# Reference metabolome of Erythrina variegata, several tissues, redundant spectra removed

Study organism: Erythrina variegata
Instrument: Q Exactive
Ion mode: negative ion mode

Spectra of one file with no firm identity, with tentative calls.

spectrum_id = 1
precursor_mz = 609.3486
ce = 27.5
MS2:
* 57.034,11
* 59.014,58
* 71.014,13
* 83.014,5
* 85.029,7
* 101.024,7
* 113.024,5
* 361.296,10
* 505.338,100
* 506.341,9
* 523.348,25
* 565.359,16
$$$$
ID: Mass differences fit CO2 to 565.359, C3H2O3 to 523.348. Fragments: 523.348 C26H51O10-, 505.338 C26H49O9-, 59.014 C2H3O2-. Ion C29H53O13-, likely [M-H]- of C29H54O13; structure open. Estimated probability 0.86.

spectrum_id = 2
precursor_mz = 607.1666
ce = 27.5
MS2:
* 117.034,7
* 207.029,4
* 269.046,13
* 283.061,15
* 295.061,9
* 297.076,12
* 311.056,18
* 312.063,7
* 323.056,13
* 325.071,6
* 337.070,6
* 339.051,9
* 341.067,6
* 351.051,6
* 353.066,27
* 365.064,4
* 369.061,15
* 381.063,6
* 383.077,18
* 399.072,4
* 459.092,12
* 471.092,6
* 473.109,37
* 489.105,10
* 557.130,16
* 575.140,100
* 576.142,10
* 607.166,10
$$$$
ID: Mass differences fit CH4O to 575.140, C12H20O10 to 283.061. Main product ions: 575.140 C27H27O14-, 557.130 C27H25O13-, 473.109 C23H21O11-, 383.077 C20H15O8-, 353.066 C19H13O7-, 311.056 C17H11O6-. [M-H]- of C28H32O15; a weak lead is COc1c(C2OC(CO)C(O)C(O)C2O)c(O)c2c(=O)cc(-c3ccc(O)cc3)oc2c1C1OC(CO)C(O)C(O)C1O or something close to it. Class: Flavonoids. Estimated probability 0.51.

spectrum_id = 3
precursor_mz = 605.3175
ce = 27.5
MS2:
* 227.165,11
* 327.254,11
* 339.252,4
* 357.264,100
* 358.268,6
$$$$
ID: Ion C29H49O13-, likely [M-H]- of C29H50O13; structure open. Estimated probability 0.76.

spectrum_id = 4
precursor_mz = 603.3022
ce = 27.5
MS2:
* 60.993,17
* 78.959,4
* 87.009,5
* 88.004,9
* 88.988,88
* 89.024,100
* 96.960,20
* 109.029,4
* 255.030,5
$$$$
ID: Small ions: 89.024 C3H5O3-, 87.009 C3H3O3-. Commonly read as 89.024 (lactate), though other structures fit.

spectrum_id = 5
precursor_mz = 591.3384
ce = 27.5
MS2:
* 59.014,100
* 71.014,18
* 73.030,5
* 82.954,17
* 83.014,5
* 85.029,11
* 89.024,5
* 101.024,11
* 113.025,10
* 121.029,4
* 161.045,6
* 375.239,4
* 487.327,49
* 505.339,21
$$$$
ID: Mass differences fit C3H2O3 to 505.339. Ion C29H51O12-, likely [M-H]- of C29H52O12; structure open. Estimated probability 0.88.

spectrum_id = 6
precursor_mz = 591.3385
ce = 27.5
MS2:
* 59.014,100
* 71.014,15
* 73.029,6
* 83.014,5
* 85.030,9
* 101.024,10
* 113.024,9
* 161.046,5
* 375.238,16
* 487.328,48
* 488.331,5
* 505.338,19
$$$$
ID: Mass differences fit C3H2O3 to 505.338. Peaks explained: 505.338 C26H49O9-, 487.328 C26H47O8-, 59.014 C2H3O2-. Ion C29H51O12-, likely [M-H]- of C29H52O12; structure open. Estimated probability 0.89.

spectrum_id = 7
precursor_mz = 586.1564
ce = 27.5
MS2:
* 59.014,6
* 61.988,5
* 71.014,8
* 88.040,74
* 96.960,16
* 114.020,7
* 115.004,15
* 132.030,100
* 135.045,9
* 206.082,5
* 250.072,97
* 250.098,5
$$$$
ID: Small ions: 115.004 C4H3O4-, 114.020 C4H4NO3-, 88.040 C3H6NO2-, 71.014 C3H3O2-, 59.014 C2H3O2-.

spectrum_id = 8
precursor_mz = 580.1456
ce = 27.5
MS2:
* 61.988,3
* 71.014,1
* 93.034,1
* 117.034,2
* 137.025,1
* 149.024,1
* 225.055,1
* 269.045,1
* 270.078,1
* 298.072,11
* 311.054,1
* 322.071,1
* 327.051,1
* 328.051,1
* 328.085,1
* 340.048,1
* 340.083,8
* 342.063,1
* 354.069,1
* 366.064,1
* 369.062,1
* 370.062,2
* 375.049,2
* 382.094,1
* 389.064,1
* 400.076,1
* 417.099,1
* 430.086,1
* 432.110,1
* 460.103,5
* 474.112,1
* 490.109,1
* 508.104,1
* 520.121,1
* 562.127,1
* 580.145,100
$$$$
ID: Small ions: 93.034 C6H5O-, 71.014 C3H3O2-.

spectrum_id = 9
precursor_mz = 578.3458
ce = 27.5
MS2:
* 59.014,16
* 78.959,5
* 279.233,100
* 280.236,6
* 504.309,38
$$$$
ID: Assigned ions: 504.309 C25H47NO7P-, 279.233 C18H31O2-, 78.959 O3P-, 59.014 C2H3O2-. A weak lead: LPC 18:2, C26H50NO7P, [M+CH3COO]-. Estimated probability 0.50.

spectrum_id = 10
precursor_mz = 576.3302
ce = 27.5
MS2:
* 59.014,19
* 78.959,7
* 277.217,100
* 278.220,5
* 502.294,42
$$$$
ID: Peaks explained: 502.294 C25H45NO7P-, 277.217 C18H29O2-, 59.014 C2H3O2-. Ion C28H51NO9P-, likely [M+CH3COO]- of C26H48NO7P; structure open. Estimated probability 0.85.

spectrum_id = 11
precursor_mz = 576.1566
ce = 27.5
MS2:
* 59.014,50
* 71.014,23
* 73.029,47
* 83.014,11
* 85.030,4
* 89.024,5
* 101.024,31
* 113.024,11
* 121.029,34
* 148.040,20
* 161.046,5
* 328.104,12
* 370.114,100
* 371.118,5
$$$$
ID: Fragments: 370.114 C16H20NO9-, 59.014 C2H3O2-. Best ion formula, uncertain: C23H30NO16-. Estimated probability 0.51.

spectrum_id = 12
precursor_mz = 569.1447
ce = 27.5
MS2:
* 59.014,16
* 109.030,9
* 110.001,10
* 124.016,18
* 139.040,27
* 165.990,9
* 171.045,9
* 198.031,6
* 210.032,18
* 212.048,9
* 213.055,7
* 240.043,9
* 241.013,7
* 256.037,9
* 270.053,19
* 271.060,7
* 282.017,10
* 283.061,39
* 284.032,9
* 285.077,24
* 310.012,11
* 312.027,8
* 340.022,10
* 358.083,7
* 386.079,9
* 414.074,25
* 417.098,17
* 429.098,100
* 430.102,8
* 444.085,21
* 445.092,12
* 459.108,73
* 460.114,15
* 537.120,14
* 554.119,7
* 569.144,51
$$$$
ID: Mass differences fit CH4O to 537.120. Fragment formulas: 459.108 C26H19O8-, 429.098 C25H17O7-, 417.098 C24H17O7-, 285.077 C16H13O5-, 283.061 C16H11O5-, 139.040 C7H7O3-. Ion C32H25O10-, likely [M-H]- of C32H26O10; structure open. Estimated probability 0.79.
Chance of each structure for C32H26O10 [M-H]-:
  0.15 Chamaejasmenin D, COc1ccc(C2Oc3cc(OC)cc(O)c3C(=O)C2C2C(=O)c3c(O)cc(O)cc3OC2c2ccc(O)cc2)cc1
  0.11 Licobichalcone, COc1c(C2c3c(cc(O)c(O)c3OC)C=C(C(=O)c3ccc(O)cc3)C2C(=O)c2ccc(O)cc2)ccc(O)c1O
  0.03 COc1cc(O)c2c(c1)OC(c1ccc(O)cc1)C(C1C(=O)c3c(O)cc(OC)cc3OC1c1ccc(O)cc1)C2=O
  0.71 other

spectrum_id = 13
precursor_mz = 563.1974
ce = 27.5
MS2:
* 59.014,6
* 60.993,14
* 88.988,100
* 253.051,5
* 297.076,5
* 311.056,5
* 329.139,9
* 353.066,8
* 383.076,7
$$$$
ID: Fragments: 297.076 C17H13O5-, 253.051 C15H9O4-, 88.988 C2HO4-, 60.993 CHO3-, 59.014 C2H3O2-. Best ion formula, uncertain: C24H35O15-. Estimated probability 0.51.

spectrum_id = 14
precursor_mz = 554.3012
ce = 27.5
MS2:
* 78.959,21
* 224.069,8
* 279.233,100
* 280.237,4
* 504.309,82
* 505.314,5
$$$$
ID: Probably LPC 18:2, C26H50NO7P, as [M+Cl]-. Estimated probability 0.71.

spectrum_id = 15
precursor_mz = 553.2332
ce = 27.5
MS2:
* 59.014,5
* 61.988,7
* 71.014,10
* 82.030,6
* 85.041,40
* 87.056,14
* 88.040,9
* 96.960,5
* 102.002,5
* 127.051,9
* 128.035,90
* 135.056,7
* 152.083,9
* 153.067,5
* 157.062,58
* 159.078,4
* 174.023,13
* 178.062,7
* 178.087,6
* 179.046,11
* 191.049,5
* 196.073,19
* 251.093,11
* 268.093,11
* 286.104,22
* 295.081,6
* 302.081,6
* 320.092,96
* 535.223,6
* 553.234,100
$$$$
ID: Formula candidates: C26H30FN8O5- 0.83; C25H37N4O8S- 0.16. The first would be C26H31FN8O5 as [M-H]-. Under C26H30FN8O5-: fragments: 286.104 C20H13FN-, 196.073 C8H10N3O3-, 157.062 C6H9N2O3-, 128.035 C5H6NO3-, 87.056 C3H7N2O-, 85.041 C3H5N2O-.

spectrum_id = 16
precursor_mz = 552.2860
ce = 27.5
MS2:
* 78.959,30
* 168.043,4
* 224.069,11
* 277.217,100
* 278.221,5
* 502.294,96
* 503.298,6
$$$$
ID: A weak lead: LPC 18:3, C26H48NO7P, [M+Cl]-. Estimated probability 0.60.
